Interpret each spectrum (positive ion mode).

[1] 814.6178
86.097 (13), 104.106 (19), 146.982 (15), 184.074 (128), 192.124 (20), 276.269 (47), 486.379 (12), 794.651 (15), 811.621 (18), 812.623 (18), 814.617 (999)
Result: Fragments with one fitting formula: 104.106 C5H14NO+, 86.097 C5H12N+. Elutes at 21.8 min.

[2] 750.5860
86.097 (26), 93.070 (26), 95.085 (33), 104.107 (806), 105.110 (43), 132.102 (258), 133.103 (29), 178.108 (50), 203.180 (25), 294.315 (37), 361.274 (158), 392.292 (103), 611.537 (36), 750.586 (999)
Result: Likely formula C44H79NO8 ([M+H]+, ion C44H80NO8+). Class: Glycerolipids. (p = 0.81). Elutes at 21.5 min.
Annotated peaks: 750.586 = precursor; 611.537 = C41H71O3+ (C3H9NO5 lost); 392.292 = C24H40O4+•; 361.274 = C23H37O3+; 294.315 = C20H40N+; 178.108 = C7H16NO4+; 132.102 = C6H14NO2+; 104.107 = C5H14NO+; 95.085 = C7H11+

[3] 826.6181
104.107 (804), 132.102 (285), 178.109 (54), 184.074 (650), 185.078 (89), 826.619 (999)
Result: Fragments with one fitting formula: 132.102 C6H14NO2+, 104.107 C5H14NO+. Possible markers: 104.107 (choline). Elutes at 21.3 min.

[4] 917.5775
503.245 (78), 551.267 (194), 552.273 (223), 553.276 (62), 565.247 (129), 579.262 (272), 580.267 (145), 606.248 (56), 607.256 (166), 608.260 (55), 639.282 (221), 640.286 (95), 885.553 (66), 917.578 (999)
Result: Likely formula C56H76N4O7 ([M+H]+, ion C56H77N4O7+). Class: Tetrapyrroles and derivatives. A better scan would help confirm this. (p = 0.74). Elutes at 21.8 min.
Annotated peaks: 917.578 = precursor; 885.553 = C55H73N4O6+ (CH4O lost); 639.282 = C36H39N4O7+; 607.256 = C35H35N4O6+; 606.248 = C37H36NO7+; 580.267 = C36H38NO6+; 579.262 = C34H35N4O5+; 565.247 = C33H33N4O5+; 551.267 = C33H35N4O4+
Candidates for C56H76N4O7 [M+H]+, with the chance of each: 0.29 C=Cc1c(C)c2cc3nc(c4c5nc(cc6[nH]c(cc1[nH]2)c(C)c6CC)C(C)=C5C(=O)OC4(OC)C(=O)OC)C(CCC(=O)OCC=C(C)CCCC(C)CCCC(C)CCCC(C)C)C3C; 0.20 C=Cc1c2[nH]c(c1C)C=C1N=C(C(=C(O)C(=O)OC)C3=NC(=CC4=NC(=C2)C(C)=C4CC)C(C)=C3C(=O)OC)C(CCC(=O)OCC=C(C)CCCC(C)CCCC(C)CCCC(C)C)C1C; 0.51 not listed

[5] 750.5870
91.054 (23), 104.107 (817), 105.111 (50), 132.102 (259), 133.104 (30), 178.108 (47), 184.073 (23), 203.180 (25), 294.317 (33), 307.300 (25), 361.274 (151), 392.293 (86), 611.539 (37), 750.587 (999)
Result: Likely formula C44H79NO8 ([M+H]+, ion C44H80NO8+). Class: Glycerolipids. (p = 0.81). Elutes at 21.5 min.
Annotated peaks: 750.587 = precursor; 611.539 = C41H71O3+ (C3H9NO5 lost); 392.293 = C27H38NO+; 361.274 = C23H37O3+; 294.317 = C20H40N+; 178.108 = C7H16NO4+; 132.102 = C6H14NO2+; 104.107 = C5H14NO+

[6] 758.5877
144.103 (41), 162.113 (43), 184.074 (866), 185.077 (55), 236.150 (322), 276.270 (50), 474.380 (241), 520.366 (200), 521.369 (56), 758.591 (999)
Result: Fragments with one fitting formula: 162.113 C7H16NO3+. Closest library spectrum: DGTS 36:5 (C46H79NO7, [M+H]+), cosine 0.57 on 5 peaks; too weak to name it. Elutes at 21.7 min.

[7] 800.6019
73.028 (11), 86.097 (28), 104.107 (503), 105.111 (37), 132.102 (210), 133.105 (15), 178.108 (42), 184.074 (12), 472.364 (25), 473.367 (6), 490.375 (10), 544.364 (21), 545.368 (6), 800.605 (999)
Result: Best ion formula, uncertain: C48H82NO8+. Elutes at 21.3 min.
Annotated peaks: 800.605 = precursor; 544.364 = C32H50NO6+; 472.364 = C26H50NO6+; 178.108 = C7H16NO4+; 132.102 = C6H14NO2+; 104.107 = C5H14NO+; 86.097 = C5H12N+

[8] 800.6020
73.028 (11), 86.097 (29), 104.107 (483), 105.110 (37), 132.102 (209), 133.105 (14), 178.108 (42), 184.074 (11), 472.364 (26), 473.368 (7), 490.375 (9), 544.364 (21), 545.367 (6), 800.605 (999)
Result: Best ion formula, uncertain: C48H82NO8+. Elutes at 21.3 min.
Annotated peaks: 800.605 = precursor; 544.364 = C32H50NO6+; 472.364 = C26H50NO6+; 178.108 = C7H16NO4+; 132.102 = C6H14NO2+; 104.107 = C5H14NO+; 86.097 = C5H12N+

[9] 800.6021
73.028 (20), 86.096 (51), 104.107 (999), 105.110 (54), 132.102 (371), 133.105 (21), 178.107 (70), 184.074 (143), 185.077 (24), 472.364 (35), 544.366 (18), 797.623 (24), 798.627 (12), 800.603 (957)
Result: Best ion formula, uncertain: C48H82NO8+. Elutes at 21.8 min.
Annotated peaks: 800.603 = precursor; 178.107 = C7H16NO4+; 132.102 = C6H14NO2+; 104.107 = C5H14NO+; 86.096 = C5H12N+

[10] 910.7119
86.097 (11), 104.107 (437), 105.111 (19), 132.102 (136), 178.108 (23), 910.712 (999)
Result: Best ion formula, uncertain: C56H96NO8+. Elutes at 21.5 min.
Annotated peaks: 910.712 = precursor; 178.108 = C7H16NO4+; 132.102 = C6H14NO2+; 104.107 = C5H14NO+

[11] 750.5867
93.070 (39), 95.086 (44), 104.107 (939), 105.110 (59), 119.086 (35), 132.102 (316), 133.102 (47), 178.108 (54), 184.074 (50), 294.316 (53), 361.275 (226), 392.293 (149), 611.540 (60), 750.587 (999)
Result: Likely formula C44H79NO8 ([M+H]+, ion C44H80NO8+). Class: Glycerolipids. (p = 0.80). Elutes at 21.8 min.
Annotated peaks: 750.587 = precursor; 611.540 = C41H71O3+ (C3H9NO5 lost); 361.275 = C23H37O3+; 294.316 = C20H40N+; 178.108 = C7H16NO4+; 133.102 = C10H13+; 132.102 = C6H14NO2+; 104.107 = C5H14NO+; 95.086 = C7H11+; 93.070 = C7H9+

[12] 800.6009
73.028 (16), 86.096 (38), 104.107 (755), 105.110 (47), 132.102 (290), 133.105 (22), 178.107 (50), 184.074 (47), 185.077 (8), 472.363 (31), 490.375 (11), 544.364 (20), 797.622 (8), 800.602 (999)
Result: Best ion formula, uncertain: C48H82NO8+. Elutes at 21.5 min.
Annotated peaks: 800.602 = precursor; 472.363 = C26H50NO6+; 178.107 = C7H16NO4+; 132.102 = C6H14NO2+; 104.107 = C5H14NO+; 86.096 = C5H12N+

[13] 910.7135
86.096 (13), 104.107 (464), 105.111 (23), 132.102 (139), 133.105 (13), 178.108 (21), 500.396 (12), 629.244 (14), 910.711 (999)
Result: Best ion formula, uncertain: C56H96NO8+. Elutes at 21.8 min.
Annotated peaks: 910.711 = precursor; 178.108 = C7H16NO4+; 132.102 = C6H14NO2+; 104.107 = C5H14NO+

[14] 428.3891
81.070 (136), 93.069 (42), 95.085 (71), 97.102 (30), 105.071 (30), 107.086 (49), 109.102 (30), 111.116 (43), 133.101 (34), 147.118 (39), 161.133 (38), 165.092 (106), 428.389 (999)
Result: Fragments with one fitting formula: 165.092 C10H13O2+, 161.133 C12H17+, 133.101 C10H13+, 111.116 C8H15+, 109.102 C8H13+, 107.086 C8H11+, 105.071 C8H9+, 97.102 C7H13+, 95.085 C7H11+, 93.069 C7H9+, 81.070 C6H9+. Elutes at 21.6 min.

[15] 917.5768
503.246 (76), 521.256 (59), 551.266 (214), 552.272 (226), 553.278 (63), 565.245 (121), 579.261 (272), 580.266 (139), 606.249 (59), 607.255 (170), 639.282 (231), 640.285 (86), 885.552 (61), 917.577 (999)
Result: Likely formula C56H76N4O7 ([M+H]+, ion C56H77N4O7+). Class: Tetrapyrroles and derivatives. A better scan would help confirm this. (p = 0.74). Elutes at 21.8 min.
Annotated peaks: 917.577 = precursor; 885.552 = C55H73N4O6+ (CH4O lost); 639.282 = C36H39N4O7+; 607.255 = C35H35N4O6+; 606.249 = C37H36NO7+; 580.266 = C34H36N4O5+•; 579.261 = C34H35N4O5+; 565.245 = C33H33N4O5+; 551.266 = C33H35N4O4+
Candidates for C56H76N4O7 [M+H]+, with the chance of each: 0.29 C=Cc1c(C)c2cc3nc(c4c5nc(cc6[nH]c(cc1[nH]2)c(C)c6CC)C(C)=C5C(=O)OC4(OC)C(=O)OC)C(CCC(=O)OCC=C(C)CCCC(C)CCCC(C)CCCC(C)C)C3C; 0.20 C=Cc1c2[nH]c(c1C)C=C1N=C(C(=C(O)C(=O)OC)C3=NC(=CC4=NC(=C2)C(C)=C4CC)C(C)=C3C(=O)OC)C(CCC(=O)OCC=C(C)CCCC(C)CCCC(C)CCCC(C)C)C1C; 0.51 not listed

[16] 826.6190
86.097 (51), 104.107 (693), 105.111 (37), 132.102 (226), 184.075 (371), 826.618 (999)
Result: Fragments with one fitting formula: 132.102 C6H14NO2+, 104.107 C5H14NO+, 86.097 C5H12N+. Possible markers: 104.107 (choline). Elutes at 21.3 min.

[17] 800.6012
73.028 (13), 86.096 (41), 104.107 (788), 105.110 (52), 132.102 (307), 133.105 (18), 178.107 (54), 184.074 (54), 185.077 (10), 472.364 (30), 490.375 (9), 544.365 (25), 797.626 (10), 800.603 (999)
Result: Best ion formula, uncertain: C48H82NO8+. Elutes at 21.6 min.
Annotated peaks: 800.603 = precursor; 178.107 = C7H16NO4+; 132.102 = C6H14NO2+; 104.107 = C5H14NO+; 86.096 = C5H12N+

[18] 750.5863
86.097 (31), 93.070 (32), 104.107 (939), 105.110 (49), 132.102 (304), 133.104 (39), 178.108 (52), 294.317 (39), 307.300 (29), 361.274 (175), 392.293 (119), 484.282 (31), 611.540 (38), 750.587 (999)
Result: Likely formula C44H79NO8 ([M+H]+, ion C44H80NO8+). Class: Glycerolipids. (p = 0.81). Elutes at 21.6 min.
Annotated peaks: 750.587 = precursor; 611.540 = C41H71O3+ (C3H9NO5 lost); 392.293 = C24H40O4+•; 361.274 = C23H37O3+; 294.317 = C20H40N+; 178.108 = C7H16NO4+; 132.102 = C6H14NO2+; 104.107 = C5H14NO+

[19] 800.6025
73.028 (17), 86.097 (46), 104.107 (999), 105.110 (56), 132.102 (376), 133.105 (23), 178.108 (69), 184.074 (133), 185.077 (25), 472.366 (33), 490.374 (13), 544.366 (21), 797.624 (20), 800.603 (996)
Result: Best ion formula, uncertain: C48H82NO8+. Elutes at 21.8 min.
Annotated peaks: 800.603 = precursor; 178.108 = C7H16NO4+; 132.102 = C6H14NO2+; 104.107 = C5H14NO+; 86.097 = C5H12N+

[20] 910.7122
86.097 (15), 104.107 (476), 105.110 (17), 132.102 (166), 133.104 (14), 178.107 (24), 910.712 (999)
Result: Best ion formula, uncertain: C56H96NO8+. Elutes at 21.5 min.
Annotated peaks: 910.712 = precursor; 178.107 = C7H16NO4+; 132.102 = C6H14NO2+; 104.107 = C5H14NO+

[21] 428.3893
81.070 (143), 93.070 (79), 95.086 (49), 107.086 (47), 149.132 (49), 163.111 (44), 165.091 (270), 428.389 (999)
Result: Fragments with one fitting formula: 149.132 C11H17+, 107.086 C8H11+, 95.086 C7H11+, 93.070 C7H9+, 81.070 C6H9+. Elutes at 21.4 min.

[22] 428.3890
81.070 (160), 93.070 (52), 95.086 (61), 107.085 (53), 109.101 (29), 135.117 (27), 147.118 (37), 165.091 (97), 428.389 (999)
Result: Fragments with one fitting formula: 147.118 C11H15+, 135.117 C10H15+, 109.101 C8H13+, 107.085 C8H11+, 95.086 C7H11+, 93.070 C7H9+, 81.070 C6H9+. Elutes at 21.6 min.

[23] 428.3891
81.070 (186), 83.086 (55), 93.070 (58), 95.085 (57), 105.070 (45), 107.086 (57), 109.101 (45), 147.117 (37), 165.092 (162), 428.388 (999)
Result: Fragments with one fitting formula: 165.092 C10H13O2+, 147.117 C11H15+, 109.101 C8H13+, 105.070 C8H9+, 95.085 C7H11+, 93.070 C7H9+, 83.086 C6H11+, 81.070 C6H9+. Elutes at 21.3 min.

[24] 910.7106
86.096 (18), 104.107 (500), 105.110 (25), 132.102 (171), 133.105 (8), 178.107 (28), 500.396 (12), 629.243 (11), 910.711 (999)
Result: Best ion formula, uncertain: C56H96NO8+. Elutes at 21.8 min.
Annotated peaks: 910.711 = precursor; 178.107 = C7H16NO4+; 132.102 = C6H14NO2+; 104.107 = C5H14NO+

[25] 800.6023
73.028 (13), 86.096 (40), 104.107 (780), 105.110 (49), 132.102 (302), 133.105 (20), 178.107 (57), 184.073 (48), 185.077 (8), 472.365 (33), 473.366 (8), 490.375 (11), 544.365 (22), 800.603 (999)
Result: Best ion formula, uncertain: C48H82NO8+. Elutes at 21.5 min.
Annotated peaks: 800.603 = precursor; 472.365 = C26H50NO6+; 178.107 = C7H16NO4+; 132.102 = C6H14NO2+; 104.107 = C5H14NO+; 86.096 = C5H12N+

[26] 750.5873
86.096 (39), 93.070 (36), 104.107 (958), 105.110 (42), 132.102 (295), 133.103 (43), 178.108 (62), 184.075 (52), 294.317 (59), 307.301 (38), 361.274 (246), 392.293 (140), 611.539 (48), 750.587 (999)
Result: Likely formula C44H79NO8 ([M+H]+, ion C44H80NO8+). Class: Glycerolipids. (p = 0.80). Elutes at 21.8 min.
Annotated peaks: 750.587 = precursor; 611.539 = C41H71O3+ (C3H9NO5 lost); 361.274 = C23H37O3+; 307.301 = C21H39O+; 178.108 = C7H16NO4+; 132.102 = C6H14NO2+; 104.107 = C5H14NO+; 86.096 = C5H12N+

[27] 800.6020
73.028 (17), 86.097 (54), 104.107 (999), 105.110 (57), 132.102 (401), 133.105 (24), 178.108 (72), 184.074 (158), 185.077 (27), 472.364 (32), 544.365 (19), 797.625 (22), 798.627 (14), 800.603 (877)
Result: Best ion formula, uncertain: C48H82NO8+. Elutes at 21.8 min.
Annotated peaks: 800.603 = precursor; 178.108 = C7H16NO4+; 132.102 = C6H14NO2+; 104.107 = C5H14NO+; 86.097 = C5H12N+

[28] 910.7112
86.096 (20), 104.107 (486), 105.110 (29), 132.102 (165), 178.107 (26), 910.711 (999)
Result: Best ion formula, uncertain: C56H96NO8+. Elutes at 21.5 min.
Annotated peaks: 910.711 = precursor; 178.107 = C7H16NO4+; 132.102 = C6H14NO2+; 104.107 = C5H14NO+; 86.096 = C5H12N+

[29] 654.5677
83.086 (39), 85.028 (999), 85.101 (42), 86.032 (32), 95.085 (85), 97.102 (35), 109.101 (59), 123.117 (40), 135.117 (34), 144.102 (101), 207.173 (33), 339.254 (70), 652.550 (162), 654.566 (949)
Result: Ranked ion formulas (unconfirmed): C39H76NO6+ 0.81. Under C39H76NO6+: main product ions: 339.254 C20H35O4+, 123.117 C9H15+, 109.101 C8H13+, 95.085 C7H11+, 85.101 C6H13+, 85.028 C4H5O2+. Elutes at 21.3 min.

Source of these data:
Species: Orbicella faveolata
Instrument: impact II
Preparation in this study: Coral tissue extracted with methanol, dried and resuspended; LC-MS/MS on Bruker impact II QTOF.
Time: Winter
Material: coral tissue extract
Study: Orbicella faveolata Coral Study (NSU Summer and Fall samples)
